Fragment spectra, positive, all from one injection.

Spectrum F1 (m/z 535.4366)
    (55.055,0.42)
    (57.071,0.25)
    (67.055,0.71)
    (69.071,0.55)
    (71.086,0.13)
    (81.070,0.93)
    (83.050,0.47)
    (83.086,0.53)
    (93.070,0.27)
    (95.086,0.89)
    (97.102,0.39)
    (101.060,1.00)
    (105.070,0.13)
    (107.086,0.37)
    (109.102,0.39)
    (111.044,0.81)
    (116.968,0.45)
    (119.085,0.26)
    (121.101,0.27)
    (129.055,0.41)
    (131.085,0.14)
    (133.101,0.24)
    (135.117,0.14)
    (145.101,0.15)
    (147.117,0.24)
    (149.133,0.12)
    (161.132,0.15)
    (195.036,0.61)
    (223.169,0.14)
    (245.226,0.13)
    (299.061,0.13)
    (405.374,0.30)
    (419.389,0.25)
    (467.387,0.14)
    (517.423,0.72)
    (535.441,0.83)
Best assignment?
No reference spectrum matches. Tentative formulas, best first: C33H59O5+ 0.84. Under C33H59O5+: main product ions: 419.389 C28H51O2+, 405.374 C27H49O2+, 245.226 C18H29+, 223.169 C14H23O2+, 161.132 C12H17+, 149.133 C11H17+, 147.117 C11H15+, 145.101 C11H13+, 135.117 C10H15+, 133.101 C10H13+, 131.085 C10H11+, 129.055 C6H9O3+, 121.101 C9H13+, 119.085 C9H11+, 111.044 C6H7O2+, 109.102 C8H13+, 107.086 C8H11+, 105.070 C8H9+, 101.060 C5H9O2+, 97.102 C7H13+, 95.086 C7H11+, 93.070 C7H9+, 83.086 C6H11+, 83.050 C5H7O+, 81.070 C6H9+, 71.086 C5H11+, 69.071 C5H9+, 67.055 C5H7+, 57.071 C4H9+, 55.055 C4H7+. tR 530 s.

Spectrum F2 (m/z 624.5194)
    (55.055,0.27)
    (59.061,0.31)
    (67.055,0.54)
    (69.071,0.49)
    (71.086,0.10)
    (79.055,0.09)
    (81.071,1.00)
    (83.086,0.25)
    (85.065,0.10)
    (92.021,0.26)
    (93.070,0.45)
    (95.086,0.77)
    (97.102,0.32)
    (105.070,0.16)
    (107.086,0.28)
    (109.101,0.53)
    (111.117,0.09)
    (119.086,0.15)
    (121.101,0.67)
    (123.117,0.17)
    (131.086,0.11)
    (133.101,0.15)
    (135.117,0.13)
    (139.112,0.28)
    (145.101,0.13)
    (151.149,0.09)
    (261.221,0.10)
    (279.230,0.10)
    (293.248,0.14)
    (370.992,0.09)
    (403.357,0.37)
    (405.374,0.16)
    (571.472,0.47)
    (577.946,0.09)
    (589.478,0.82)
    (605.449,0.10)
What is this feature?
Ion C37H70NO6+, likely [M+NH4]+ of C37H66O6; structure open. tR 535 s.
Candidates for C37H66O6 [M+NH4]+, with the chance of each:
- Membranacin, CCCCCCCCCCC(O)C1CCC(C2CCC(C(O)CCCCCCCCCCCCC3=CC(C)OC3=O)O2)O1, p=0.05
- muricin I, CCCCCC=CCCC(O)C(O)CCCCC(O)C1CCC(CCCCCCCCCCCCC2=CC(C)OC2=O)O1, p=0.04
- something else, p=0.91
Peak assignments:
- 55.055 C4H7+
- 67.055 C5H7+
- 69.071 C5H9+
- 71.086 C5H11+
- 79.055 C6H7+
- 81.071 C6H9+
- 83.086 C6H11+
- 85.065 C5H9O+
- 93.070 C7H9+
- 95.086 C7H11+
- 97.102 C7H13+
- 105.070 C8H9+
- 107.086 C8H11+
- 109.101 C8H13+
- 111.117 C8H15+
- 119.086 C9H11+
- 121.101 C9H13+
- 123.117 C9H15+
- 131.086 C10H11+
- 133.101 C10H13+
- 135.117 C10H15+
- 139.112 C9H15O+
- 145.101 C11H13+
- 151.149 C11H19+
- 293.248 C19H33O2+
- 405.374 C27H49O2+
- 571.472 C37H63O4+ loss of 2 H2O + NH3

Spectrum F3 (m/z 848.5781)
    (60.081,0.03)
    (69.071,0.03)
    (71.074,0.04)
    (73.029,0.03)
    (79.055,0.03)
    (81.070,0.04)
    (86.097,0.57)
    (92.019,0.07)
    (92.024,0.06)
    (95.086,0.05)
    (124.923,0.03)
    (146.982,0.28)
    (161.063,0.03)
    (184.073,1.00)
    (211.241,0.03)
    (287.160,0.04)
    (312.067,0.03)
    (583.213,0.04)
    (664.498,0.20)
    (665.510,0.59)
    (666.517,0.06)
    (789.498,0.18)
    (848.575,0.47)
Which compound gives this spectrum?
Ion formula probably C46H84NNaO9P+. tR 537 s.
Peak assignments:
- 81.070 C6H9+
- 86.097 C5H12N+
- 95.086 C7H11+
- 146.982 C2H5NaO4P+
- 848.575 C46H84NNaO9P+ precursor

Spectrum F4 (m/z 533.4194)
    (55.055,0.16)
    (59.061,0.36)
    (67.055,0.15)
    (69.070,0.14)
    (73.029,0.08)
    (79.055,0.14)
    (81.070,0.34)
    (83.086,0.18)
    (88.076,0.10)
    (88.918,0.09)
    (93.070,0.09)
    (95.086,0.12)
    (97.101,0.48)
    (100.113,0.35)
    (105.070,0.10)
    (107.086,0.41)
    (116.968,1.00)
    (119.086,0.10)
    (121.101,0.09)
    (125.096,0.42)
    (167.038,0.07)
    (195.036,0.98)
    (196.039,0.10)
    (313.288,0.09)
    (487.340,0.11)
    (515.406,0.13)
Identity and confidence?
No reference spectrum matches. Formula: undetermined. Small ions: 125.096 C8H13O+, 121.101 C9H13+, 119.086 C9H11+, 107.086 C8H11+, 105.070 C8H9+, 100.113 C6H14N+, 97.101 C7H13+, 95.086 C7H11+, 93.070 C7H9+, 83.086 C6H11+, 81.070 C6H9+, 79.055 C6H7+, 73.029 C3H5O2+, 69.070 C5H9+. tR 553 s.

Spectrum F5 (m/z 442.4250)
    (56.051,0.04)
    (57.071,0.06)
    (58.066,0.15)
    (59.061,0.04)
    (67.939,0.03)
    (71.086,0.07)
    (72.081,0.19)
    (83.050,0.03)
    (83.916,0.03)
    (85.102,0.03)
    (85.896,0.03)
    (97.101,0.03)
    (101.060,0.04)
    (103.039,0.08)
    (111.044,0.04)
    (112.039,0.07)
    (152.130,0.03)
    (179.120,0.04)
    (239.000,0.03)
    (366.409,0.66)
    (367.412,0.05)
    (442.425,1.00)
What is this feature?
The ion is C27H56NO3+. tR 560 s.

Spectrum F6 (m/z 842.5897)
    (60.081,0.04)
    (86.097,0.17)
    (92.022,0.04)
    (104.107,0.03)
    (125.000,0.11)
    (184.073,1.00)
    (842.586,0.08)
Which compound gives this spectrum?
Tentatively the lipid PC 38:4;O2 (C46H84NO10P, [M+H]+). tR 562 s.
Peak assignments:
- 86.097 C5H12N+
- 125.000 C2H6O4P+
- 184.073 C5H15NO4P+
- 842.586 C46H85NO10P+ precursor

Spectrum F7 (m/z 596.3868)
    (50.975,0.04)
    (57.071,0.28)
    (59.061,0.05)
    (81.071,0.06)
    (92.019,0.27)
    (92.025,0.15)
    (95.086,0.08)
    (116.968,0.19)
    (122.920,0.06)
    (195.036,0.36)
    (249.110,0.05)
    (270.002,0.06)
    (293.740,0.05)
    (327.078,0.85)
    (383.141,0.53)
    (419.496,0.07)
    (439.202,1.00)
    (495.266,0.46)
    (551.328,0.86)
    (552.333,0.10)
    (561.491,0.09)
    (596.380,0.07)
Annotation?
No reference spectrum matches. Formula: undetermined. Small ions: 95.086 C7H11+, 92.025 C4H2N3+, 81.071 C6H9+. tR 582 s.

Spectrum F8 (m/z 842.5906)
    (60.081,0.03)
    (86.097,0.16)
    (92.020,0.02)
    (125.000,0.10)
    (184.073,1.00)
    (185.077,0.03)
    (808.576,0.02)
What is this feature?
Tentatively the lipid PC 38:4;O2 (C46H84NO10P, [M+H]+). tR 594 s.
Peak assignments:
- 86.097 C5H12N+
- 125.000 C2H6O4P+
- 184.073 C5H15NO4P+

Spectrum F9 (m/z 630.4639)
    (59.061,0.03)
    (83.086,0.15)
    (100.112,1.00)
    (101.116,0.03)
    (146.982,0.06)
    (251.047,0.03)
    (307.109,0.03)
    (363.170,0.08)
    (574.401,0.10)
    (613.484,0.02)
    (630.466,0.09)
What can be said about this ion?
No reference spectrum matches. Formula: undetermined. Small ions: 100.112 C6H14N+, 83.086 C6H11+. tR 598 s.

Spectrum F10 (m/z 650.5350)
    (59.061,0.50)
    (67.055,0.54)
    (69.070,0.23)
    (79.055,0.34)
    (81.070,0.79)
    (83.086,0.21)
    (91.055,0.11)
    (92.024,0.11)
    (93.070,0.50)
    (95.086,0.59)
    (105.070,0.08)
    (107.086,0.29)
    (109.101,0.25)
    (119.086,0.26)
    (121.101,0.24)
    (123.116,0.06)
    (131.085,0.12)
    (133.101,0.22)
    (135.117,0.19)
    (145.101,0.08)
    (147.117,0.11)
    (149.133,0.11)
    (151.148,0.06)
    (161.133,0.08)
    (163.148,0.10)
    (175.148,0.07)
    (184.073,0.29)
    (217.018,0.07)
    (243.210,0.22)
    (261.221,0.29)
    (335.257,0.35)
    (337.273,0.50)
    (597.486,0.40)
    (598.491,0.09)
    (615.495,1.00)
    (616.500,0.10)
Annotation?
The ion is C39H72NO6+. tR 603 s.
Peak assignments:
- 67.055 C5H7+
- 69.070 C5H9+
- 79.055 C6H7+
- 81.070 C6H9+
- 83.086 C6H11+
- 91.055 C7H7+
- 93.070 C7H9+
- 95.086 C7H11+
- 105.070 C8H9+
- 107.086 C8H11+
- 109.101 C8H13+
- 119.086 C9H11+
- 121.101 C9H13+
- 123.116 C9H15+
- 131.085 C10H11+
- 133.101 C10H13+
- 135.117 C10H15+
- 145.101 C11H13+
- 147.117 C11H15+
- 149.133 C11H17+
- 151.148 C11H19+
- 161.133 C12H17+
- 163.148 C12H19+
- 175.148 C13H19+
- 184.073 C9H12O4+•

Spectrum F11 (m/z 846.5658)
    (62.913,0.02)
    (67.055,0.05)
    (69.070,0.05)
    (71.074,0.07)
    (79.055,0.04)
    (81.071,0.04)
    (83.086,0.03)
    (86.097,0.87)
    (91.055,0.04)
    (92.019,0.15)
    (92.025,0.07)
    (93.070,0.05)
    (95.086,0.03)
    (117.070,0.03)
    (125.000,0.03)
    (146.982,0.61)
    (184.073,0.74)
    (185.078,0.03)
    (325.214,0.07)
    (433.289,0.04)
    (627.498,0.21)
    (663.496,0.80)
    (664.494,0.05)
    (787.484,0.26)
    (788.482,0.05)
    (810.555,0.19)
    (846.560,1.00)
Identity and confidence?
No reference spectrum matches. Formula: undetermined. Small ions: 93.070 C7H9+, 86.097 C5H12N+, 69.070 C5H9+, 67.055 C5H7+. tR 608 s.

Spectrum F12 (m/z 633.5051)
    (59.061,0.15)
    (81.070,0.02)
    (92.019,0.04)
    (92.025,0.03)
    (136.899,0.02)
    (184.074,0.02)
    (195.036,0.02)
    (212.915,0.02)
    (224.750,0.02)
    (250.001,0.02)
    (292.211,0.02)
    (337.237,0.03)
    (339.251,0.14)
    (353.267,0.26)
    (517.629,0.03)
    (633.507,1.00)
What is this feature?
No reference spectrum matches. Formula: undetermined. Small ions: 92.025 C4H2N3+, 81.070 C6H9+. tR 611 s.

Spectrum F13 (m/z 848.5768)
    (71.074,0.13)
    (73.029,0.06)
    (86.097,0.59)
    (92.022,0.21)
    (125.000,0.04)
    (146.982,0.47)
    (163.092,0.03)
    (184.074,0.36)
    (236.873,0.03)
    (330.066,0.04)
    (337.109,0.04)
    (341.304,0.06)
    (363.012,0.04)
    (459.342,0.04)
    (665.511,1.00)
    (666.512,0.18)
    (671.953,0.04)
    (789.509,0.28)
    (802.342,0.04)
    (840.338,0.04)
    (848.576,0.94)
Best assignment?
Ion formula probably C46H84NNaO9P+. tR 641 s.

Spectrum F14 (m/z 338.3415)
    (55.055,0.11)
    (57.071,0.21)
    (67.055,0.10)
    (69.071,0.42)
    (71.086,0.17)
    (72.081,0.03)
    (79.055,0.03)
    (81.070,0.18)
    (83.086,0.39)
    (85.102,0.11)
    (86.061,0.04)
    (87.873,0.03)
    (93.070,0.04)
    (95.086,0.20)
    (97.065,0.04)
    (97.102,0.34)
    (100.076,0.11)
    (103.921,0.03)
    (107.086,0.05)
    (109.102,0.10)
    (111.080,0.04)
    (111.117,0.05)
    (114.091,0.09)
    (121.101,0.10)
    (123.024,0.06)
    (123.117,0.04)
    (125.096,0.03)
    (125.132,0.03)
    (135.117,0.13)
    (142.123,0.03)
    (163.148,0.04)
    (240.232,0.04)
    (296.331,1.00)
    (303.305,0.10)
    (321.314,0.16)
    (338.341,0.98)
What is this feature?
Ion C22H44NO+, likely [M+H]+ of C22H43NO; structure open. tR 646 s.
Peak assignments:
- 55.055 C4H7+
- 57.071 C4H9+
- 67.055 C5H7+
- 69.071 C5H9+
- 71.086 C5H11+
- 81.070 C6H9+
- 83.086 C6H11+
- 85.102 C6H13+
- 95.086 C7H11+
- 97.102 C7H13+
- 100.076 C5H10NO+
- 107.086 C8H11+
- 109.102 C8H13+
- 111.080 C7H11O+
- 111.117 C8H15+
- 114.091 C6H12NO+
- 121.101 C9H13+
- 123.117 C9H15+
- 135.117 C10H15+
- 163.148 C12H19+
- 303.305 C22H39+ loss of H2O + NH3
- 338.341 C22H44NO+ precursor

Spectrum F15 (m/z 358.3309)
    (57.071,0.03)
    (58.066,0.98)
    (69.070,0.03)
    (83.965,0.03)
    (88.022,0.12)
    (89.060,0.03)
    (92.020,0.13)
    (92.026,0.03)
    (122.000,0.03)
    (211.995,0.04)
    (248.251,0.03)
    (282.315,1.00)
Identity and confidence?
The ion is C21H44NO3+. tR 649 s.

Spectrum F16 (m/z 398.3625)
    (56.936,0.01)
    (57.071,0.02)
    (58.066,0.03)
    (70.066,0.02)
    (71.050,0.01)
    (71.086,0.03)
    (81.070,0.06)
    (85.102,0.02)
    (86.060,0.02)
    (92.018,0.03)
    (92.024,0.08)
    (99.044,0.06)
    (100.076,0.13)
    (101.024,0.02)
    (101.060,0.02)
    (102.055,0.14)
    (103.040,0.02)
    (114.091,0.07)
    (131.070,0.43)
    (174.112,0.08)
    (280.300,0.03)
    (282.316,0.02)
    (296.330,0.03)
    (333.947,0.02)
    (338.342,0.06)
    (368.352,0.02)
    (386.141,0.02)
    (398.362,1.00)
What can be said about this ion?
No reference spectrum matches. Tentative formulas, best first: C24H48NO3+ 0.88. The first would be C24H47NO3 as [M+H]+. Under C24H48NO3+: assigned ions: 338.342 C22H44NO+, 282.316 C19H40N+, 174.112 C8H16NO3+, 131.070 C6H11O3+, 114.091 C6H12NO+, 103.040 C4H7O3+, 102.055 C4H8NO2+, 101.060 C5H9O2+, 100.076 C5H10NO+, 99.044 C5H7O2+, 86.060 C4H8NO+, 85.102 C6H13+, 81.070 C6H9+, 71.086 C5H11+, 70.066 C4H8N+, 58.066 C3H8N+, 57.071 C4H9+. Mass differences fit C2H4O2 to 338.342. tR 671 s.

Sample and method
Source: Homo sapiens
Mass spectrometer: Q-Exactive MS
Study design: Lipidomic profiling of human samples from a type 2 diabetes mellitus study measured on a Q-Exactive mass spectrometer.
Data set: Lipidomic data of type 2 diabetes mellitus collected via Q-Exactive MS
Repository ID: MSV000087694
